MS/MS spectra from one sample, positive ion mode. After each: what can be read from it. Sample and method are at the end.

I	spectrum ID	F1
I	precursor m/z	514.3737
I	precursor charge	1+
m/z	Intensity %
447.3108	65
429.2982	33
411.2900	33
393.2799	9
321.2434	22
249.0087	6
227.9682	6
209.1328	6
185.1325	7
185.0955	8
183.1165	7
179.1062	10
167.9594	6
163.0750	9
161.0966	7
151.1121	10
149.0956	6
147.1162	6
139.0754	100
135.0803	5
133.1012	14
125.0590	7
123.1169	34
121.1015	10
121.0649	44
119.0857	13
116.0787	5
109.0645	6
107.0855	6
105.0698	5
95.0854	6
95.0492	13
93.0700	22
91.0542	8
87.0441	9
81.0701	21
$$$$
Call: Likely formula C28H48O7 ([M+NH4]+, ion C28H52NO7+). tR 504 s.
Assigned peaks: 81.0701 C6H9+; 87.0441 C4H7O2+; 91.0542 C7H7+; 93.0700 C7H9+; 95.0492 C6H7O+; 95.0854 C7H11+; 105.0698 C8H9+; 107.0855 C8H11+; 109.0645 C7H9O+; 119.0857 C9H11+; 121.0649 C8H9O+; 121.1015 C9H13+; 123.1169 C9H15+; 125.0590 C7H9O2+; 133.1012 C10H13+; 135.0803 C9H11O+; 139.0754 C8H11O2+; 147.1162 C11H15+; 149.0956 C10H13O+; 151.1121 C10H15O+; 161.0966 C11H13O+; 163.0750 C10H11O2+; 179.1062 C11H15O2+; 183.1165 C14H15+; 185.0955 C13H13O+; 185.1325 C14H17+; 209.1328 C16H17+; 321.2434 C20H33O3+ loss of C8H19NO4; 411.2900 C27H39O3+ loss of CH13NO4; 447.3108 C27H43O5+ loss of CH9NO2

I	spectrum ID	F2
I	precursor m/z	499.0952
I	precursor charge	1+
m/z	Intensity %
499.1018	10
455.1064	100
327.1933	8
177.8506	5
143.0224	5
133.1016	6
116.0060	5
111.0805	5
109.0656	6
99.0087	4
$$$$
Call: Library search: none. No formula scored well. Losses from the precursor: CO2 to 455.1064. By mass alone: 133.1016 C10H13+. tR 529 s.

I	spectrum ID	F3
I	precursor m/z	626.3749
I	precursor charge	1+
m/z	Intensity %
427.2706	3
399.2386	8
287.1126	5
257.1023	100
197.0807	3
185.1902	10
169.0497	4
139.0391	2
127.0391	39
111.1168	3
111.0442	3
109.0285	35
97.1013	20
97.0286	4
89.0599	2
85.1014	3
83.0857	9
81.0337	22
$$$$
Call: Ion formula probably C29H56NO13+. This ion alone may not settle the call. tR 628 s.
Assigned peaks: 81.0337 C5H5O+; 83.0857 C6H11+; 97.1013 C7H13+; 109.0285 C6H5O2+; 127.0391 C6H7O3+; 169.0497 C8H9O4+; 185.1902 C12H25O+; 257.1023 C12H17O6+; 287.1126 C13H19O7+

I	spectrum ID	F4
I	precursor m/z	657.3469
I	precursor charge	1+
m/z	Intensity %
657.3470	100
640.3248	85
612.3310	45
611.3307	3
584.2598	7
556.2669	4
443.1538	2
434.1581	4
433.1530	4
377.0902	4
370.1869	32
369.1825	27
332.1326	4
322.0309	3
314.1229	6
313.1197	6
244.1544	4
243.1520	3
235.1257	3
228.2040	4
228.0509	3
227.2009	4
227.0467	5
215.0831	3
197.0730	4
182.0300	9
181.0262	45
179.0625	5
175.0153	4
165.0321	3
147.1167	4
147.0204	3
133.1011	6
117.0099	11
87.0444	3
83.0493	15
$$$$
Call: Ion formula probably C31H54NaO13+. This ion alone may not settle the call. tR 651 s.

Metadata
Source given for the study: environmental samples
Instrument: Q Exactive
Preparation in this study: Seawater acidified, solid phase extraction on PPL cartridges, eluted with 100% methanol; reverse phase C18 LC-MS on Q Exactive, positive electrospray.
Sample: method: C18 reverse phase, Q Exactive, positive ESI; extract: solid phase extraction (PPL), methanol; material: dissolved organic matter from seawater (PPL extract)
Study: Lab ETNP 2017 and 2018
Keywords: DOM, marine metabolomes
